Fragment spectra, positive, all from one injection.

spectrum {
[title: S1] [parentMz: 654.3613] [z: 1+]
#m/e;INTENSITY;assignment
110.0714;74;C5H8N3+
156.0769;209;C6H10N3O2+
233.1649;73;C14H21N2O+
239.1392;338;C12H19N2O3+
245.1285;40;
261.1603;34;
273.1235;79;C15H17N2O3+
358.2128;147;C20H28N3O3+
368.1973;33;
386.2076;323;
387.2108;39;
453.2866;59;
471.2970;173;C26H39N4O4+
481.2815;107;C27H37N4O4+
499.2919;1000;C27H39N4O5+
500.2947;182;
608.3560;55;C32H46N7O5+ loss of CH2O2
626.3662;33;
636.3523;34;
654.3614;733;C33H48N7O7+ precursor
}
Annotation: Likely formula C33H47N7O7 ([M+H]+, ion C33H48N7O7+). (p = 0.87). Retention 246 s.

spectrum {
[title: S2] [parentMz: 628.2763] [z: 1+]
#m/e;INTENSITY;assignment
229.1549;33;C11H21N2O3+
300.1713;19;C17H22N3O2+
325.1989;39;
507.2579;453;C28H35N4O5+
508.2613;66;
539.2321;26;
541.2460;111;C31H33N4O5+ loss of C3H5NO2
542.2473;15;
566.2797;14;
567.2612;135;C33H35N4O5+ loss of CH3NO2
568.2637;20;
583.2566;86;C33H35N4O6+ loss of CH3NO
584.2601;14;
610.2677;22;C34H36N5O6+ loss of H2O
628.2783;1000;C34H38N5O7+ precursor
}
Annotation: Likely formula C34H37N5O7 ([M+H]+, ion C34H38N5O7+). This scan alone may not settle the call. (p = 0.71). Retention 247 s.
Possible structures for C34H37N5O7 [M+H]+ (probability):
- NC(Cc1ccccc1)C(=O)NC(Cc1c[nH]c2ccccc12)C(=O)NC(Cc1ccccc1)C(=O)NC(CCC(=O)O)C(=O)O (in silico) (0.14)
- not listed (0.86)

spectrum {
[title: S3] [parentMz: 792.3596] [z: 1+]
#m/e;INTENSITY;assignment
120.0808;211;
126.0551;92;C6H8NO2+
179.0487;254;
197.1288;109;C10H17N2O2+
213.1601;113;C11H21N2O2+
225.1237;149;C11H17N2O3+
233.0598;94;
233.1650;555;C14H21N2O+
243.1130;240;
247.1446;109;C14H19N2O2+
261.1599;1000;C15H21N2O2+
262.1635;110;
271.1076;220;
273.1233;101;
287.0702;115;
308.0912;305;
316.1658;91;
356.1974;245;
360.2282;248;C20H30N3O3+
372.1931;91;
384.1923;366;
402.2036;132;
403.1642;99;
469.2811;87;
497.2764;568;
498.2812;108;
515.2879;97;
717.3282;171;C34H49N6O9S+ loss of C2H5NO2
}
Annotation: Ion formula probably C36H54N7O11S+. (p = 0.82). Retention 248 s.

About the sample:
Species: Streptomyces sp.
Instrument: Q Exactive
Preparation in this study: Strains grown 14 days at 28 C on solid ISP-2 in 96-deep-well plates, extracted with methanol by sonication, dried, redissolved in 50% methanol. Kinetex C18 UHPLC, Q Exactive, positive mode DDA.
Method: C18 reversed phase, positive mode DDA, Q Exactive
Extract: methanol
Time: 14 days
Material: culture extract
Medium: ISP-2 agar
Dataset: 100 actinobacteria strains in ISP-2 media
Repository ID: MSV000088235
